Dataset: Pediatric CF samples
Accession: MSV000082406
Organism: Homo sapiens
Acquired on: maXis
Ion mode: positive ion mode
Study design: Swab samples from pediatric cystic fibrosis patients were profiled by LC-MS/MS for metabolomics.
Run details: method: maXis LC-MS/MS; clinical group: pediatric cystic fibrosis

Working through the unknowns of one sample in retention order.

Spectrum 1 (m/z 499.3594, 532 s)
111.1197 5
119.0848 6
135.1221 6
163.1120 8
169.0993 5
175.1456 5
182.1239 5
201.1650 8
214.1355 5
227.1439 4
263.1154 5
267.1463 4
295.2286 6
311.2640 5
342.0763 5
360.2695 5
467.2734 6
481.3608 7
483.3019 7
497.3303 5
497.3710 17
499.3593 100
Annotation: The ion is C26H52NaO7+. This ion alone may not settle the call.

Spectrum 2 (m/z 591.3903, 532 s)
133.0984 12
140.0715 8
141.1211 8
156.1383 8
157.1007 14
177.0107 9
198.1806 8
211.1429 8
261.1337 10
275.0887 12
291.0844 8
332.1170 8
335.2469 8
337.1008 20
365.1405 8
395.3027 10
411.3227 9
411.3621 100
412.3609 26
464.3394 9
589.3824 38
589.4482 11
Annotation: Small ions: 157.1007 C12H13+, 156.1383 C9H18NO+.

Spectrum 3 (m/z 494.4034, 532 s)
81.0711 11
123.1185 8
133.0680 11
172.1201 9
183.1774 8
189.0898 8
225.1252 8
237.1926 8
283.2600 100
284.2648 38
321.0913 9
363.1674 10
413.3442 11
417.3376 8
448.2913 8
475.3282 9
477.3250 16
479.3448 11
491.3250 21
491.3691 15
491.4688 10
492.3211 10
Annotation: The ion is C26H56NO7+. This scan alone may not settle the call. Much of the strong signal is not assigned to this ion.

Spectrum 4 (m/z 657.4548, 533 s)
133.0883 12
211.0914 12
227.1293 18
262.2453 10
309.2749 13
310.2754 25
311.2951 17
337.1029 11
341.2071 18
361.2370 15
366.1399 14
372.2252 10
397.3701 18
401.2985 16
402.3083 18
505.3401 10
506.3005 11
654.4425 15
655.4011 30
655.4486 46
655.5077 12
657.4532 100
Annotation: Ion formula probably C34H66NaO10+. This ion alone may not settle the call.

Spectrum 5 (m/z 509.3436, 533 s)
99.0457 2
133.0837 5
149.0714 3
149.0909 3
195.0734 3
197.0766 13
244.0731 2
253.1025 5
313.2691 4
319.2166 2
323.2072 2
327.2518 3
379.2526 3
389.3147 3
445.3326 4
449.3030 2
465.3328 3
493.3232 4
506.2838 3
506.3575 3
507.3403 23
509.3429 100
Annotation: The ion is C27H50NaO7+. This ion alone may not settle the call.

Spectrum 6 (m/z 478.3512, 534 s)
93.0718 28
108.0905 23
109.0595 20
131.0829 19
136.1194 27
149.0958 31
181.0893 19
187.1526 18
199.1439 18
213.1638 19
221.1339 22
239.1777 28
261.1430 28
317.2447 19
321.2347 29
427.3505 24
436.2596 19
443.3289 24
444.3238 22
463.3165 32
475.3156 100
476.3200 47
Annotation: Ion formula probably C28H48NO5+. This scan alone may not settle the call.

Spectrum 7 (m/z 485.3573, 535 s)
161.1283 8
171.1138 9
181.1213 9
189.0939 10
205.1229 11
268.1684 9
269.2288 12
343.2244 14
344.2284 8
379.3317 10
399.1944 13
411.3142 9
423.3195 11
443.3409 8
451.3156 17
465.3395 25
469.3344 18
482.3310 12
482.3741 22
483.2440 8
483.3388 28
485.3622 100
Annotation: Small ions: 161.1283 C7H17N2O2+.

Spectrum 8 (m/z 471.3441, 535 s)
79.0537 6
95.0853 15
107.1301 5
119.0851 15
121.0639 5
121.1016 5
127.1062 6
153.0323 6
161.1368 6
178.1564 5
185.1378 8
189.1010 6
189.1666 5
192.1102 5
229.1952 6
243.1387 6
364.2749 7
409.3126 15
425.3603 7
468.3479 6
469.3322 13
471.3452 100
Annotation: Ion formula probably C30H47O4+.

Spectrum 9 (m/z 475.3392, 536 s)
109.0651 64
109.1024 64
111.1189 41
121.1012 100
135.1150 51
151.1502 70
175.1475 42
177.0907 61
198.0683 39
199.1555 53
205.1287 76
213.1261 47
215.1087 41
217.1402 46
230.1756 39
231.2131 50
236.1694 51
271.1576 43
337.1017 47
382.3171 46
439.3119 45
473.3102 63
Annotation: Ion formula probably C29H47O5+. Much of the strong signal is not assigned to this ion.

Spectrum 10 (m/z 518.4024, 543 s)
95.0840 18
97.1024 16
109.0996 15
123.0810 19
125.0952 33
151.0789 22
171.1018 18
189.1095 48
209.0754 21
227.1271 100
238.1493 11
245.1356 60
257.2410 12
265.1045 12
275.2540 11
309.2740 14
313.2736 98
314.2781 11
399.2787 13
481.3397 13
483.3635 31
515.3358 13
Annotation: The ion is C28H56NO7+. This scan alone may not settle the call.

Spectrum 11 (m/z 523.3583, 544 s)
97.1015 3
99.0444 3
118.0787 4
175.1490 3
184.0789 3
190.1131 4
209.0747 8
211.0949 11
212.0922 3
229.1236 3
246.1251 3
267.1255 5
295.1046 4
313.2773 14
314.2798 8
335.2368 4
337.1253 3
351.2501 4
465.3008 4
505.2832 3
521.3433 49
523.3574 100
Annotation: Small ions: 99.0444 C5H7O2+, 97.1015 C7H13+.

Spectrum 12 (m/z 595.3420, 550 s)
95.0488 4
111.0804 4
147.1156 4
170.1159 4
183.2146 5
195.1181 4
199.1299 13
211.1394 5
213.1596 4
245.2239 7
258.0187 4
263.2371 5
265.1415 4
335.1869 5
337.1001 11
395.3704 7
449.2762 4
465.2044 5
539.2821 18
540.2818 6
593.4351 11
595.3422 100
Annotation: Small ions: 147.1156 C11H15+, 111.0804 C7H11O+.

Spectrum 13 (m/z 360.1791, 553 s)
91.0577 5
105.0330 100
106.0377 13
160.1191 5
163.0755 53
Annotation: Ion formula probably C20H26NO5+.
Structure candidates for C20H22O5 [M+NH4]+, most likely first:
- 0.29 Di(propylene glycol) dibenzoate, CC(COCC(C)OC(=O)c1ccccc1)OC(=O)c1ccccc1
- 0.19 2-(2-benzoyloxypropoxy)propyl benzoate, CC(COC(=O)c1ccccc1)OCC(C)OC(=O)c1ccccc1
- 0.06 2-(1-benzoyloxypropan-2-yloxy)propyl benzoate, CC(COC(=O)c1ccccc1)OC(C)COC(=O)c1ccccc1
- 0.04 3-(3-benzoyloxypropoxy)propyl benzoate, O=C(OCCCOCCCOC(=O)c1ccccc1)c1ccccc1
- 0.42 none of these
Peak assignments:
- 163.0755 = C10H11O2+
- 105.0330 = C7H5O+

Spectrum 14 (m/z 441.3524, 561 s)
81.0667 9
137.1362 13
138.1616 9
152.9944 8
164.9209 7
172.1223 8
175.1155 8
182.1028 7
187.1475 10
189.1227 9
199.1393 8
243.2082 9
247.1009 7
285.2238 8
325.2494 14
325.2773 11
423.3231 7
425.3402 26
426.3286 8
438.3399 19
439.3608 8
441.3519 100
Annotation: Unassigned.

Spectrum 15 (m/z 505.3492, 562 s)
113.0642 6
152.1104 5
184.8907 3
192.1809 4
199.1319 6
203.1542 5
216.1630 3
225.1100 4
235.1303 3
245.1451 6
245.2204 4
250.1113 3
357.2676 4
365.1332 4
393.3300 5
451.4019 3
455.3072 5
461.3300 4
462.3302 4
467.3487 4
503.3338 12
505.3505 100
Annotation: Ion formula probably C28H50NaO6+. This scan alone may not settle the call.
